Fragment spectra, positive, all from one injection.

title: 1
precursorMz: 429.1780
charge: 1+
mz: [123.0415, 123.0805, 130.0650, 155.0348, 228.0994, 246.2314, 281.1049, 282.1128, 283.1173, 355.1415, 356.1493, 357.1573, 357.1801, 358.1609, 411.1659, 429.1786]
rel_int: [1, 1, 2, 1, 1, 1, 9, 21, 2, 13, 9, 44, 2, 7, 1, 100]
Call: Ion formula probably C24H26N2NaO4+. Confidence 0.55. Observed at 5.0 min.
Fragment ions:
  281.1049 C18H14N2Na+
  282.1128 C17H16NO3+
  355.1415 C21H20N2NaO2+ (loss of C3H6O2)
  356.1493 C21H21N2NaO2+•
  357.1573 C21H22N2NaO2+ (loss of C3H4O2)
  429.1786 C24H26N2NaO4+ (precursor)

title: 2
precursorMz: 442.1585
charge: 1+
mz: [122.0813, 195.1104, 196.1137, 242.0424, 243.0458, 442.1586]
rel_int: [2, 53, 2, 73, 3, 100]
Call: Tentatively COC(=O)C(CCCCN(O)C(C)=O)NC(=O)c1nc(-c2ccccc2O)oc1C (C20H25N3O7, [M+Na]+). Another ion of the same compound would help confirm this. Confidence 0.54. Observed at 5.0 min.
Fragment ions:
  195.1104 C8H16N2NaO2+
  242.0424 C11H9NNaO4+
  442.1586 C20H25N3NaO7+ (precursor)

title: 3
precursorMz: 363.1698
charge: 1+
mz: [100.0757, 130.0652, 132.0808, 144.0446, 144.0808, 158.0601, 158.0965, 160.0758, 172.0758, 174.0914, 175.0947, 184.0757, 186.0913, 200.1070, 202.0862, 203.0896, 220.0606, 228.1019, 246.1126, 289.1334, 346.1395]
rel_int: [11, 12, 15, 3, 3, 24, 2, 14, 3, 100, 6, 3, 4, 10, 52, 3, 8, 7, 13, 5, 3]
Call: Ion formula probably C22H23N2O3+. Confidence 0.65. Observed at 5.0 min.
Fragment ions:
  100.0757 C5H10NO+
  130.0652 C9H8N+
  132.0808 C9H10N+
  158.0601 C10H8NO+
  160.0758 C10H10NO+
  174.0914 C11H12NO+
  200.1070 C13H14NO+
  202.0862 C12H12NO2+
  228.1019 C14H14NO2+
  246.1126 C14H16NO3+
  289.1334 C19H17N2O+ (loss of C3H6O2)

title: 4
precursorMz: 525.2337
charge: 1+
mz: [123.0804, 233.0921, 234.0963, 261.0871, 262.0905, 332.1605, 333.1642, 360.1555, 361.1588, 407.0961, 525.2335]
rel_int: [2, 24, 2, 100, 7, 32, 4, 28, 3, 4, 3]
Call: Ion formula probably C27H33N4O7+. Confidence 0.68. Observed at 5.8 min.
Fragment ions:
  233.0921 C12H13N2O3+
  261.0871 C13H13N2O4+
  332.1605 C17H22N3O4+
  360.1555 C18H22N3O5+
  525.2335 C27H33N4O7+ (precursor)

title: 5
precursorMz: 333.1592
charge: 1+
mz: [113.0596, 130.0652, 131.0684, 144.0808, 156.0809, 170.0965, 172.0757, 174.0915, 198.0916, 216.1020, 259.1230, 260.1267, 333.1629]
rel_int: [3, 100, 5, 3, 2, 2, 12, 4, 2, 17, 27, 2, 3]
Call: Ion formula probably C21H21N2O2+. Confidence 0.55. Observed at 6.1 min.
Fragment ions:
  130.0652 C9H8N+
  172.0757 C11H10NO+
  174.0915 C11H12NO+
  216.1020 C13H14NO2+
  259.1230 C18H15N2+ (loss of C3H6O2)
  333.1629 C21H21N2O2+ (precursor)

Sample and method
Sample origin: Streptomyces sp.
Mass spectrometer: Q Exactive
Preparation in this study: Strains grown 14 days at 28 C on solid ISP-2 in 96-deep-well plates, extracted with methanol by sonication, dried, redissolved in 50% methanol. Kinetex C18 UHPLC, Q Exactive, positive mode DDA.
Run details: material: culture extract; extract: methanol; method: C18 reversed phase, positive mode DDA, Q Exactive; time: 14 days; medium: ISP-2 agar
Dataset: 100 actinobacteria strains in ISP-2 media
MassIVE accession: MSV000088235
